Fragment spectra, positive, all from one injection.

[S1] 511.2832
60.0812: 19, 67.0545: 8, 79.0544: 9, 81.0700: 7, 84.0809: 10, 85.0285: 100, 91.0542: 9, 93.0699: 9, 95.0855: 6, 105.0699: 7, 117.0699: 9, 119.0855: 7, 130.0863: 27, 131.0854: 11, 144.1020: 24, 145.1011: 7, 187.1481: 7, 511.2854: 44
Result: Ranked ion formulas (unconfirmed): C26H43N2O6S+, score 0.75. Under C26H43N2O6S+: peaks explained: 187.1481 C14H19+, 145.1011 C11H13+, 144.1020 C7H14NO2+, 131.0854 C10H11+, 130.0863 C6H12NO2+, 119.0855 C9H11+, 117.0699 C9H9+, 105.0699 C8H9+, 95.0855 C7H11+, 93.0699 C7H9+, 91.0542 C7H7+, 85.0285 C4H5O2+, 84.0809 C5H10N+, 81.0700 C6H9+, 79.0544 C6H7+, 67.0545 C5H7+, 60.0812 C3H10N+. RT = 282 s

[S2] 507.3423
67.0546: 28 <C5H7+>, 79.0543: 33 <C6H7+>, 81.0700: 57 <C6H9+>, 85.0285: 94 <C4H5O2+>, 87.0554: 29 <C3H7N2O+>, 89.0598: 52, 93.0699: 40 <C7H9+>, 95.0855: 38 <C7H11+>, 107.0854: 29 <C8H11+>, 109.0648: 54 <C7H9O+>, 109.1013: 31 <C8H13+>, 111.0805: 33 <C7H11O+>, 121.1010: 28 <C9H13+>, 131.0856: 37 <C10H11+>, 133.0607: 100 <C4H9N2O3+>, 173.1327: 68 <C13H17+>, 191.1431: 29 <C13H19O+>, 309.2050: 31 <C18H29O4+>
Result: Ion formula probably C28H47N2O6+. Likely class: Steroids and steroid derivatives. RT = 282 s

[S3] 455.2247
67.0545: 14 <C5H7+>, 71.0494: 18 <C4H7O+>, 81.0700: 14 <C6H9+>, 85.0649: 63 <C5H9O+>, 91.0542: 18 <C7H7+>, 93.0698: 18 <C7H9+>, 95.0856: 24 <C7H11+>, 105.0699: 20 <C8H9+>, 107.0855: 14 <C8H11+>, 109.1011: 16 <C8H13+>, 119.0854: 22 <C9H11+>, 133.1011: 41, 175.1481: 18 <C13H19+>, 275.1616: 12 <C15H24NaO3+>, 335.1823: 30 <C17H28NaO5+>, 395.2053: 60, 401.3049: 20, 455.2258: 100 <C21H36NaO9+ (precursor)>
Result: C21H36NaO9+; most likely C21H36O9 as [M+Na]+. No structure assigned. RT = 282 s

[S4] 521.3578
67.0546: 14 <C5H7+>, 71.0494: 29 <C4H7O+>, 79.0544: 12 <C6H7+>, 89.0597: 34, 91.0541: 17 <C7H7+>, 93.0700: 10 <C7H9+>, 105.0699: 12 <C8H9+>, 117.0698: 35 <C9H9+>, 121.1013: 10 <C9H13+>, 129.0656: 27 <C5H9N2O2+>, 130.0499: 28 <C5H8NO3+>, 133.0859: 15, 145.1012: 100 <C11H13+>, 147.0764: 28 <C5H11N2O3+>, 185.1322: 11 <C14H17+>, 203.1429: 11 <C14H19O+>, 205.1587: 11 <C14H21O+>, 485.3341: 10
Result: Ion formula probably C29H49N2O6+. This ion alone may not settle the call. RT = 283 s

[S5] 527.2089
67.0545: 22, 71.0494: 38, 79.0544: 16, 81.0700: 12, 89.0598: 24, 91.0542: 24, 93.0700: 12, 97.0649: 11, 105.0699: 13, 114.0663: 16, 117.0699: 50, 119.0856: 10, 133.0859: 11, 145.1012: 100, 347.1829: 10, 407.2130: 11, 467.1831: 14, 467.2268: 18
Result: Ranked ion formulas (unconfirmed): C21H31N6O10+, score 0.13. Small ions: 145.1012 C11H13+, 119.0856 C9H11+, 117.0699 C9H9+, 114.0663 C4H8N3O+, 105.0699 C8H9+, 97.0649 C6H9O+, 93.0700 C7H9+, 91.0542 C7H7+, 89.0598 C4H9O2+, 81.0700 C6H9+, 79.0544 C6H7+, 71.0494 C4H7O+, 67.0545 C5H7+. Often a marker: 91.0542 (benzyl or tropylium), 89.0598 (polyethylene glycol unit); isomers are possible. RT = 284 s

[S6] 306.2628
57.0702: 2 <C4H9+>, 58.0656: 4 <C3H8N+>, 69.0702: 2 <C5H9+>, 74.0603: 3 <C3H8NO+>, 85.0284: 3 <C4H5O2+>, 86.0601: 5 <C4H8NO+>, 88.0757: 8 <C4H10NO+>, 95.0855: 2 <C7H11+>, 97.1012: 3 <C7H13+>, 104.0706: 3 <C4H10NO2+>, 109.1012: 3 <C8H13+>, 132.1019: 2 <C6H14NO2+>, 162.1124: 2 <C7H16NO3+>, 166.1074: 4 <C6H16NO4+>, 214.2166: 34 <C13H28NO+ (loss of C3H8O3)>, 215.2205: 2, 258.2425: 12 <C15H32NO2+ (loss of CH4O2)>, 306.2632: 100 <C16H36NO4+ (precursor)>
Result: Ion formula probably C16H36NO4+. RT = 284 s.
Structure candidates for C16H35NO4 [M+H]+, most likely first: 0.09 3-[decyl(2,3-dihydroxypropyl)amino]propane-1,2-diol, CCCCCCCCCCN(CC(O)CO)CC(O)CO; 0.06 CCCCCCCCCC[N+]([O-])(CCO)CCOCCO (in silico); 0.85 not listed

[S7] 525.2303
79.0544: 11 <C6H7+>, 89.0597: 13 <C4H9O2+>, 91.0542: 16 <C7H7+>, 93.0700: 10 <C7H9+>, 105.0699: 17 <C8H9+>, 117.0699: 21 <C9H9+>, 119.0855: 11 <C9H11+>, 129.0700: 13 <C10H9+>, 131.0855: 10 <C10H11+>, 143.0857: 22 <C11H11+>, 145.1012: 100 <C11H13+>, 185.1325: 29 <C14H17+>, 203.1429: 19 <C14H19O+>, 285.1458: 13 <C16H22NaO3+>, 345.1676: 18 <C18H26NaO5+>, 405.1880: 34 <C20H30NaO7+>, 465.2085: 67 <C22H34NaO9+ (loss of C2H4O2)>, 525.2289: 100 <C24H38NaO11+ (precursor)>
Result: C24H38NaO11+; most likely C24H38O11 as [M+Na]+. No structure assigned. RT = 285 s

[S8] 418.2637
67.0545: 62 <C5H7+>, 81.0700: 98 <C6H9+>, 88.0394: 35 <C3H6NO2+>, 93.0699: 26 <C7H9+>, 95.0855: 100 <C7H11+>, 107.0855: 30 <C8H11+>, 109.1012: 56 <C8H13+>, 121.1010: 26 <C9H13+>, 123.1169: 33 <C9H15+>, 161.1325: 38 <C12H17+>, 221.1538: 40 <C14H21O2+>, 230.1210: 30 <C11H20NO2S+>, 231.1241: 39, 232.1160: 27, 243.1240: 29, 279.2314: 63 <C18H31O2+>, 289.1293: 32, 400.2520: 27 <C21H38NO4S+ (loss of H2O)>
Result: C21H40NO5S+; most likely C21H39NO5S as [M+H]+. No structure assigned. RT = 285 s.
Structure candidates for C21H39NO5S [M+H]+, most likely first: 0.12 CCCCCC(O)C(CC=CCCCCCCCC(=O)O)SCC(N)C(=O)O (in silico); 0.88 not listed

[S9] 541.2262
59.0496: 100 <C3H7O+>, 81.0701: 14 <C6H9+>, 87.0441: 14 <C4H7O2+>, 89.0597: 47 <C4H9O2+>, 107.0854: 12 <C8H11+>, 117.0910: 28 <C6H13O2+>, 133.0858: 21, 159.1168: 29 <C12H15+>, 171.1378: 17 <C10H19O2+>, 241.1198: 16 <C14H18NaO2+>, 301.1404: 18 <C16H22NaO4+>, 361.1618: 17 <C18H26NaO6+>, 421.1816: 23 <C20H30NaO8+>, 441.3336: 18, 442.3370: 48, 443.3409: 19, 481.2031: 21 <C22H34NaO10+ (loss of C2H4O2)>, 541.2224: 45 <C24H38NaO12+ (precursor)>
Result: Ion formula probably C24H38NaO12+. RT = 287 s

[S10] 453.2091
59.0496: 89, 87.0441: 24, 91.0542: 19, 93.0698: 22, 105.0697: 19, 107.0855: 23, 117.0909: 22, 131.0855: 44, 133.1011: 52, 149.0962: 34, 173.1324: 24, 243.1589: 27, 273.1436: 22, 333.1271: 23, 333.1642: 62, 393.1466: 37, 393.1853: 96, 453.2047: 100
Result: Small ions: 173.1324 C13H17+, 149.0962 C10H13O+, 131.0855 C10H11+, 117.0909 C6H13O2+, 107.0855 C8H11+, 105.0697 C8H9+, 93.0698 C7H9+, 91.0542 C7H7+, 87.0441 C4H7O2+, 59.0496 C3H7O+. Often a marker: 91.0542 (benzyl or tropylium); isomers are possible. RT = 287 s

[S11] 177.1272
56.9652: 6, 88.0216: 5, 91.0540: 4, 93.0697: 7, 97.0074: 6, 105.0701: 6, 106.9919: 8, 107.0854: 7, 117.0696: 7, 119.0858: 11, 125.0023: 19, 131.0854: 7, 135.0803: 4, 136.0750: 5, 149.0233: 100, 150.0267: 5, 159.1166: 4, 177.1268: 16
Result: Ion formula C12H17O+; adduct and structure open. Some main peaks are unassigned, so the spectrum may be mixed. RT = 288 s

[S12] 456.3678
95.0855: 10 <C7H11+>, 111.0804: 9 <C7H11O+>, 129.0909: 31 <C7H13O2+>, 135.1168: 8 <C10H15+>, 145.1011: 11 <C11H13+>, 147.1168: 8 <C11H15+>, 159.1168: 10 <C12H15+>, 161.1325: 8 <C12H17+>, 213.1636: 10 <C16H21+>, 215.1797: 8 <C16H23+>, 227.1794: 10 <C17H23+>, 253.1948: 14, 323.2732: 10 <C24H35+>, 349.2892: 17, 367.2997: 19 <C26H39O+ (loss of H11NO4)>, 385.3102: 100 <C26H41O2+ (loss of H9NO3)>, 386.3135: 15, 403.3207: 29 <C26H43O3+ (loss of 2 H2O + NH3)>
Result: Tentatively CC(O)C(O)CCC(C)C1CCC2C3C(O)CC4CC(O)CCC4(C)C3CC(O)C12C or a related isomer (C26H46O5, [M+NH4]+). Likely class: Steroids and steroid derivatives. RT = 288 s.
Structure candidates for C26H46O5 [M+NH4]+, most likely first: 0.22 CC(O)C(O)CCC(C)C1CCC2C3C(O)CC4CC(O)CCC4(C)C3CC(O)C12C; 0.13 CC(CCC(O)CCO)C1CCC2C3C(O)CC4CC(O)CCC4(C)C3CC(O)C12C; 0.65 not listed

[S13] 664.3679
60.0812: 38 <C3H10N+>, 67.0546: 28 <C5H7+>, 79.0544: 30 <C6H7+>, 81.0700: 24 <C6H9+>, 85.0285: 86 <C4H5O2+>, 87.0442: 15 <C4H7O2+>, 89.0597: 50 <C4H9O2+>, 91.0542: 34 <C7H7+>, 93.0699: 35 <C7H9+>, 95.0855: 32 <C7H11+>, 105.0699: 27 <C8H9+>, 107.0856: 14 <C8H11+>, 117.0699: 18 <C9H9+>, 119.0855: 18 <C9H11+>, 131.0854: 21 <C10H11+>, 133.0859: 23, 144.1020: 13 <C7H14NO2+>, 470.3263: 100 <C29H44NO4+>
Result: Ion formula probably C35H54NO11+. RT = 289 s

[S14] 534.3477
81.0700: 39 <C6H9+>, 85.0285: 25 <C4H5O2+>, 89.0597: 61 <C4H9O2+>, 95.0855: 31 <C7H11+>, 107.0855: 30 <C8H11+>, 109.1012: 34 <C8H13+>, 119.0856: 39 <C9H11+>, 121.1011: 24 <C9H13+>, 133.0859: 34, 147.1169: 25 <C11H15+>, 157.1012: 80 <C12H13+>, 161.1325: 26 <C12H17+>, 171.1168: 27 <C13H15+>, 217.1225: 88 <C14H17O2+>, 365.3206: 53, 383.3312: 98, 401.3414: 100, 463.2882: 30 <C23H43O9+ (loss of H9NO3)>
Result: Ion formula probably C23H52NO12+. This spectrum alone may not be enough to confirm it. RT = 290 s

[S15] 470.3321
57.0339: 9 <C3H5O+>, 59.0496: 91 <C3H7O+>, 73.0287: 14 <C3H5O2+>, 81.0700: 15 <C6H9+>, 85.0285: 10 <C4H5O2+>, 87.0441: 100 <C4H7O2+>, 89.0598: 31 <C4H9O2+>, 93.0698: 9 <C7H9+>, 95.0855: 12 <C7H11+>, 107.0854: 9 <C8H11+>, 109.1010: 10 <C8H13+>, 117.0910: 35 <C6H13O2+>, 133.0858: 12, 143.1067: 95 <C8H15O2+>, 147.1169: 10 <C11H15+>, 175.1332: 11 <C9H19O3+>, 355.2627: 9, 401.1306: 18
Result: Ion formula probably C22H48NO9+. A better scan would help confirm this. RT = 290 s

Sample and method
Organism or sample type: Homo sapiens
Acquired on: Q Exactive
Study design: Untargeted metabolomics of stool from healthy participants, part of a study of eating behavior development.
Material: stool
Method: C18 RP-UHPLC, Q Exactive, positive mode
Clinical group: healthy
Extract: ethanol-water (9:1)
Dataset: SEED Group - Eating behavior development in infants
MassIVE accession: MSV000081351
